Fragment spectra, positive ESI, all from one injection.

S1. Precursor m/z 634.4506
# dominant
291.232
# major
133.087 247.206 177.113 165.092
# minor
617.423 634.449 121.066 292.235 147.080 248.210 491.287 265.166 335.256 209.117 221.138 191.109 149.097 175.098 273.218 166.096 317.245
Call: Tentatively Nonoxynol-9, CCCCCCCCCc1ccc(OCCOCCOCCOCCOCCOCCOCCOCCOCCO)cc1 (C33H60O10, [M+NH4]+). Class: Phenol ethers. Observed at 8.2 min.
Annotated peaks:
  121.066: C8H9O+
  133.087: C6H13O3+
  147.080: C10H11O+
  149.097: C10H13O+
  165.092: C10H13O2+
  175.098: C8H15O4+
  177.113: C8H17O4+
  209.117: C12H17O3+
  221.138: C10H21O5+
  247.206: C17H27O+
  265.166: C12H25O6+
  273.218: C19H29O+
  291.232: C19H31O2+
  317.245: C21H33O2+
  335.256: C21H35O3+
  491.287: C24H43O10+
  617.423: C33H61O10+ (NH3 lost)
  634.449: precursor
Possible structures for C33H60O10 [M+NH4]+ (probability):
  Nonoxynol-9, CCCCCCCCCc1ccc(OCCOCCOCCOCCOCCOCCOCCOCCOCCO)cc1: 52%
  CCC(C)CCC(CC)c1ccc(OCCOCCOCCOCCOCCOCCOCCOCCOCCO)cc1: 7%
  CCC(C)CC(C)(CC)c1ccc(OCCOCCOCCOCCOCCOCCOCCOCCOCCO)cc1: 6%
  CCCCCCC(C)(C)c1ccc(OCCOCCOCCOCCOCCOCCOCCOCCOCCO)cc1: 5%
  something else: 30%

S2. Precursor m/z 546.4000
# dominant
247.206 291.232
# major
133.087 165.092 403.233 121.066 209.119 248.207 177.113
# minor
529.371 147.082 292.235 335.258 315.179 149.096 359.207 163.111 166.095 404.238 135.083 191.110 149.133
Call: Tentatively CCCCCCCCCc1ccc(OCCOCCOCCOCCOCCOCCOCCO)cc1 or a related isomer (C29H52O8, [M+NH4]+). Observed at 8.2 min.
Annotated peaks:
  121.066: C8H9O+
  147.082: C10H11O+
  149.096: C10H13O+
  149.133: C11H17+
  163.111: C11H15O+
  165.092: C10H13O2+
  209.119: C12H17O3+
  247.206: C17H27O+
  291.232: C19H31O2+
  315.179: C16H27O6+
  359.207: C18H31O7+
  403.233: C20H35O8+
  529.371: C29H53O8+ (NH3 lost)
Possible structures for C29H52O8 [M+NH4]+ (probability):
  CCCCCCCCCc1ccc(OCCOCCOCCOCCOCCOCCOCCO)cc1: 21%
  CCCCCCC(C)(C)c1ccc(OCCOCCOCCOCCOCCOCCOCCO)cc1: 17%
  something else: 62%

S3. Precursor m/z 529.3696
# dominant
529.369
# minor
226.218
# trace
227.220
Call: Best ion formula, uncertain: C29H53O8+. This scan alone may not settle the call. Observed at 9.8 min.

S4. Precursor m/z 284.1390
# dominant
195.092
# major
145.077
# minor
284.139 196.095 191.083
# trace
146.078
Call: Likely formula C16H17N3O2 ([M+H]+, ion C16H18N3O2+). Class: Carboxylic acids and derivatives. This scan alone may not settle the call. Observed at 3.7 min.
Annotated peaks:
  145.077: C9H9N2+
  191.083: C10H11N2O2+ (C6H7N lost)
  195.092: C13H11N2+ (C3H7NO2 lost)
  284.139: precursor
Possible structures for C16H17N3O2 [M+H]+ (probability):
  CC(N=C(Nc1ccccc1)Nc1ccccc1)C(=O)O (in silico): 18%
  something else: 82%

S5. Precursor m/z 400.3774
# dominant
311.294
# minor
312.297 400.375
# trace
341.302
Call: Tentatively 2-hydroxyethyl-dimethyl-(2-octadecanoyloxyethyl)azanium, CCCCCCCCCCCCCCCCCC(=O)OCC[N+](C)(C)CCO or a related isomer (C24H50NO3, [M]+). Observed at 8.9 min.
Annotated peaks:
  311.294: C20H39O2+ (C4H11NO lost)
  341.302: C21H41O3+ (C3H9N lost)
  400.375: precursor
Possible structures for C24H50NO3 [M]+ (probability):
  2-hydroxyethyl-dimethyl-(2-octadecanoyloxyethyl)azanium, CCCCCCCCCCCCCCCCCC(=O)OCC[N+](C)(C)CCO: 59%
  something else: 41%

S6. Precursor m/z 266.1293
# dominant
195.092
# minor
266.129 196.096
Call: Likely formula C16H15N3O ([M+H]+, ion C16H16N3O+). Observed at 2.8 min.
Annotated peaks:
  195.092: C13H11N2+ (C3H5NO lost)
  266.129: precursor

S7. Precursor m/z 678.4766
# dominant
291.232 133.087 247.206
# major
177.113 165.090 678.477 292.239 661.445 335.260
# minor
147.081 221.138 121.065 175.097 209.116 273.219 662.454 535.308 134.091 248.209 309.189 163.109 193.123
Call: Tentatively CCCCCCCCCc1ccc(OCCOCCOCCOCCOCCOCCOCCOCCOCCOCCO)cc1 or a related isomer (C35H64O11, [M+NH4]+). Observed at 8.2 min.
Annotated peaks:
  121.065: C8H9O+
  133.087: C6H13O3+
  147.081: C10H11O+
  165.090: C10H13O2+
  175.097: C8H15O4+
  177.113: C8H17O4+
  193.123: C12H17O2+
  209.116: C12H17O3+
  221.138: C10H21O5+
  247.206: C17H27O+
  273.219: C19H29O+
  291.232: C19H31O2+
  309.189: C14H29O7+
  335.260: C21H35O3+
  535.308: C26H47O11+
  661.445: C35H65O11+ (NH3 lost)
  662.454: C34H64NO11+ (CH4 lost)
  678.477: precursor
Possible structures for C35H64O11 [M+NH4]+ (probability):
  CCCCCCCCCc1ccc(OCCOCCOCCOCCOCCOCCOCCOCCOCCOCCO)cc1: 27%
  CCCCCCC(C)(C)c1ccc(OCCOCCOCCOCCOCCOCCOCCOCCOCCOCCO)cc1: 16%
  CC(C)CC(C)CC(C)c1ccc(OCCOCCOCCOCCOCCOCCOCCOCCOCCOCCO)cc1: 4%
  something else: 53%

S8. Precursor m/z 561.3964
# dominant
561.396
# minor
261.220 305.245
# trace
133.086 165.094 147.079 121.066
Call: Tentatively Octaethylene glycol monododecyl ether, CCCCCCCCCCCCOCCOCCOCCOCCOCCOCCOCCOCCO or a related isomer (C28H58O9, [M+Na]+). Another ion of the same compound would help confirm this. Observed at 8.5 min.
Annotated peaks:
  121.066: C8H9O+
  133.086: C6H13O3+
  561.396: precursor

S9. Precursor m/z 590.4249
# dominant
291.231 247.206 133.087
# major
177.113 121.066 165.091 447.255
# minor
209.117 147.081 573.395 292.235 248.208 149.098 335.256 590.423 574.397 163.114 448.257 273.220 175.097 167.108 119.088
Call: Tentatively CCCCCCCCCc1ccc(OCCOCCOCCOCCOCCOCCOCCOCCO)cc1 or a related isomer (C31H56O9, [M+NH4]+). Class: Benzene and substituted derivatives. Observed at 8.2 min.
Annotated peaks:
  121.066: C8H9O+
  147.081: C10H11O+
  149.098: C10H13O+
  165.091: C10H13O2+
  167.108: C10H15O2+
  175.097: C8H15O4+
  209.117: C12H17O3+
  247.206: C17H27O+
  273.220: C19H29O+
  291.231: C19H31O2+
  447.255: C22H39O9+
  573.395: C31H57O9+ (NH3 lost)
  590.423: precursor
Possible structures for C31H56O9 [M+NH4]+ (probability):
  CCCCCCC(C)(C)c1ccc(OCCOCCOCCOCCOCCOCCOCCOCCO)cc1: 19%
  CCCCCCCCCc1ccc(OCCOCCOCCOCCOCCOCCOCCOCCO)cc1: 19%
  something else: 62%

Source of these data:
Study organism: Homo sapiens
Acquired on: maXis
Material: child mattress dust
Health: asthma
Project: Mattress Dust
Accession: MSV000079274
